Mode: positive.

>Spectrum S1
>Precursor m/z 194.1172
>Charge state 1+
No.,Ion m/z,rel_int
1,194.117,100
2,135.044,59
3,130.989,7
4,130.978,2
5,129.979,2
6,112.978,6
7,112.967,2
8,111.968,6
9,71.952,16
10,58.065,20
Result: C11H16NO2+; most likely C11H16NO2 as [M]+. No structure assigned. Confidence 0.81. It comes off at 5.0 min.
Possible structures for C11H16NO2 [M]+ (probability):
- (4-carboxyphenyl)methyl-trimethylazanium, C[N+](C)(C)Cc1ccc(C(=O)O)cc1: 48%
- (3-carboxyphenyl)methyl-trimethylazanium, C[N+](C)(C)Cc1cccc(C(=O)O)c1: 3%
- not listed: 49%
Peak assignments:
- m/z 194.117 C11H16NO2+ (precursor)
- m/z 135.044 C8H7O2+
- m/z 58.065 C3H8N+

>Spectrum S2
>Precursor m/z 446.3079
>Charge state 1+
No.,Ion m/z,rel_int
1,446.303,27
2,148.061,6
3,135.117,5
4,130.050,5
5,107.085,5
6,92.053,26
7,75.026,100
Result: C27H44NO2S+; most likely C27H43NO2S as [M+H]+. No structure assigned. A better scan would help confirm this. Confidence 0.73. It comes off at 5.0 min.
Possible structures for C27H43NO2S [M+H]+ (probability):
- COC12CCC(c3ccoc3)C1(C)CCC1C2CCC2CC(SCCCN)CCC21C: 36%
- CNC(C)CSC1CCC2(C)C(CCC3C2CCC2(C)C(C4=CC(=O)OC4)CCC32)C1: 5%
- not listed: 59%
Peak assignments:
- m/z 135.117 C10H15+
- m/z 107.085 C8H11+
- m/z 92.053 C3H10NS+
- m/z 75.026 C3H7S+

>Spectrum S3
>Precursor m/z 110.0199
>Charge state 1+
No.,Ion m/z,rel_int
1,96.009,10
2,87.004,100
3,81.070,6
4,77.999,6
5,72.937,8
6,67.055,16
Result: No confident formula. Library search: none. It comes off at 5.2 min.

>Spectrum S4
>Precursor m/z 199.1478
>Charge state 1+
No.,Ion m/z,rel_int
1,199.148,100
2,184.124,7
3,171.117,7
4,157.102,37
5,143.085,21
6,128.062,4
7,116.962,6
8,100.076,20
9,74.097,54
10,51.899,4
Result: Ion formula C15H19+; adduct and structure open. It comes off at 5.3 min.

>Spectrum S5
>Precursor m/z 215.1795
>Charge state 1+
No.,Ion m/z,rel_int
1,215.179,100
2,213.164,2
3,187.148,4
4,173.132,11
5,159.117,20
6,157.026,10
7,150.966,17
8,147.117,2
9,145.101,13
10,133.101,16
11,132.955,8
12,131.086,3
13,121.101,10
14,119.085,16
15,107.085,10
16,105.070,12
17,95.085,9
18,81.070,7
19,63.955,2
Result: Best ion formula, uncertain: C16H23+. Confidence 0.77. It comes off at 5.4 min.
Peak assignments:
- m/z 215.179 C16H23+ (precursor)
- m/z 187.148 C14H19+
- m/z 173.132 C13H17+
- m/z 159.117 C12H15+
- m/z 147.117 C11H15+
- m/z 145.101 C11H13+
- m/z 133.101 C10H13+
- m/z 131.086 C10H11+
- m/z 121.101 C9H13+
- m/z 119.085 C9H11+
- m/z 107.085 C8H11+
- m/z 105.070 C8H9+
- m/z 95.085 C7H11+
- m/z 81.070 C6H9+

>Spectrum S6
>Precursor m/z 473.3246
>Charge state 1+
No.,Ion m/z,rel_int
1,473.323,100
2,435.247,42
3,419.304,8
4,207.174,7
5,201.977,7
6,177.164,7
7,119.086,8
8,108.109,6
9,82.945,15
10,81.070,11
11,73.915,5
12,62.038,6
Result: Best ion formula, uncertain: C29H45O5+. A better scan would help confirm this. It comes off at 5.4 min.

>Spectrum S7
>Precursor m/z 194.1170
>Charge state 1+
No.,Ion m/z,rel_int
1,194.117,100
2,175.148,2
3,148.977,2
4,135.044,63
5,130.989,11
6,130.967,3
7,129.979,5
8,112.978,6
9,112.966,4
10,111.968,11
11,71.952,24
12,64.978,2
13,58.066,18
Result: C11H16NO2+; most likely C11H16NO2 as [M]+. No structure assigned. Confidence 0.81. It comes off at 5.5 min.
Possible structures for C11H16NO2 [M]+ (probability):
- (4-carboxyphenyl)methyl-trimethylazanium, C[N+](C)(C)Cc1ccc(C(=O)O)cc1: 48%
- (3-carboxyphenyl)methyl-trimethylazanium, C[N+](C)(C)Cc1cccc(C(=O)O)c1: 3%
- not listed: 49%
Peak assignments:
- m/z 194.117 C11H16NO2+ (precursor)
- m/z 135.044 C8H7O2+
- m/z 58.066 C3H8N+

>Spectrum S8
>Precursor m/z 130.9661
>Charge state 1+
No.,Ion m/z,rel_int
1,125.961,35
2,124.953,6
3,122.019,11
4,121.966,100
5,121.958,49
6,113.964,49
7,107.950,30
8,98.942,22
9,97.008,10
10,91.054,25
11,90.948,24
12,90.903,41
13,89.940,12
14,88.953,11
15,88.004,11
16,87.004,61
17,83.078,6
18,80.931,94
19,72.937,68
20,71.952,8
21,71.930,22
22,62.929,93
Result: Likely inorganic or metal-containing ion. Confidence 0.80. It comes off at 5.5 min.

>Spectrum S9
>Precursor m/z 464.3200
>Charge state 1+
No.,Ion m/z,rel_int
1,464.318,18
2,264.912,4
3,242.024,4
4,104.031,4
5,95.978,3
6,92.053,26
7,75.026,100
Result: C27H46NO3S+; most likely C27H45NO3S as [M+H]+. No structure assigned. A better scan would help confirm this. Confidence 0.78. It comes off at 5.5 min.
Possible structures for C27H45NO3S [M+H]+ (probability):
- CSCCNC(=O)CCC(C)C1CCC2C3C(=O)CC4CC(O)CCC4(C)C3CCC12C (in silico): 11%
- not listed: 89%
Peak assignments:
- m/z 464.318 C27H46NO3S+ (precursor)
- m/z 92.053 C3H10NS+
- m/z 75.026 C3H7S+

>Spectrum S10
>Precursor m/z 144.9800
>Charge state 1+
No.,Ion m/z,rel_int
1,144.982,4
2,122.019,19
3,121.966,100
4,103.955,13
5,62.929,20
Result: Likely inorganic or metal-containing ion. Confidence 0.80. It comes off at 5.6 min.

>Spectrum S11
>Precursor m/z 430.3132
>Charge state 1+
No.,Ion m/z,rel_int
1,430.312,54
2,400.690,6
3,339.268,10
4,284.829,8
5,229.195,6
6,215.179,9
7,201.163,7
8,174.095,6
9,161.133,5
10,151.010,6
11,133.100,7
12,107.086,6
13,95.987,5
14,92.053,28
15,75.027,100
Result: C27H44NOS+; most likely C27H47NO3S as [M+H-2H2O]+. No structure assigned. Confidence 0.77. It comes off at 5.6 min.
Possible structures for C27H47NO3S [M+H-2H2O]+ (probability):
- CSCCNC(=O)CCC(C)C1CCC2C3C(O)CC4CC(O)CCC4(C)C3CCC12C: 24%
- CSCCNC(=O)CCC(C)C1CCC2C3CC(O)C4CC(O)CCC4(C)C3CCC12C (in silico): 11%
- CSCCNC(=O)CCC(C)C1CCC2C3CCC4CC(O)CCC4(C)C3CC(O)C12C: 4%
- not listed: 61%
Peak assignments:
- m/z 430.312 C27H44NOS+ (precursor)
- m/z 339.268 C24H35O+
- m/z 229.195 C17H25+
- m/z 215.179 C16H23+
- m/z 201.163 C15H21+
- m/z 174.095 C8H16NOS+
- m/z 107.086 C8H11+
- m/z 92.053 C3H10NS+
- m/z 75.027 C3H7S+

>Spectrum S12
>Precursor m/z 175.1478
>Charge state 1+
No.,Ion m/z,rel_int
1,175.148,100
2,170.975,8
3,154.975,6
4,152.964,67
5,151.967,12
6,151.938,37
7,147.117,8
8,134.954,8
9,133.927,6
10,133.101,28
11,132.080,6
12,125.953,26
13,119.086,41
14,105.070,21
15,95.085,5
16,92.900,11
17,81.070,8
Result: Ion formula C13H19+; adduct and structure open. A better scan would help confirm this. It comes off at 5.7 min.

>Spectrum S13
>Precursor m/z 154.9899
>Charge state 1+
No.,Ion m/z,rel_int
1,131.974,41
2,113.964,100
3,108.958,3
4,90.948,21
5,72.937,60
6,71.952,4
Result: Likely inorganic or metal-containing ion. Confidence 0.80. It comes off at 5.8 min.

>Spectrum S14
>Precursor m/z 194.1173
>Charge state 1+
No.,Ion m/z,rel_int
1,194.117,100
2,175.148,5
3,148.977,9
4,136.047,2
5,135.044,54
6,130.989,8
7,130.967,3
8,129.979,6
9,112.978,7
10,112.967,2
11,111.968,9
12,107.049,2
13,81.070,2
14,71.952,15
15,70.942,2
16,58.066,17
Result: C11H16NO2+; most likely C11H16NO2 as [M]+. No structure assigned. Confidence 0.80. It comes off at 5.9 min.
Possible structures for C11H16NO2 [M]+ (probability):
- (4-carboxyphenyl)methyl-trimethylazanium, C[N+](C)(C)Cc1ccc(C(=O)O)cc1: 48%
- (3-carboxyphenyl)methyl-trimethylazanium, C[N+](C)(C)Cc1cccc(C(=O)O)c1: 3%
- not listed: 49%
Peak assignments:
- m/z 194.117 C11H16NO2+ (precursor)
- m/z 135.044 C8H7O2+
- m/z 107.049 C7H7O+
- m/z 58.066 C3H8N+

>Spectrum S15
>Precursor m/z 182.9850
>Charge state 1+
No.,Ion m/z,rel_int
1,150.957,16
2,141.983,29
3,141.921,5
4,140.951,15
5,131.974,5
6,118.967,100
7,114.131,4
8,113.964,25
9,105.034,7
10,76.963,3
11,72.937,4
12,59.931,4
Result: Likely inorganic or metal-containing ion. Confidence 0.80. It comes off at 5.9 min.

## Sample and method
Organism: Rattus norvegicus
Instrument: Q Exactive
Run details: setting: site MI; extract: 50% MeOH; material: cecum; method: C18 reverse phase, positive mode, Q Exactive
Project: CMI - SEED - Cecum Metabolomics
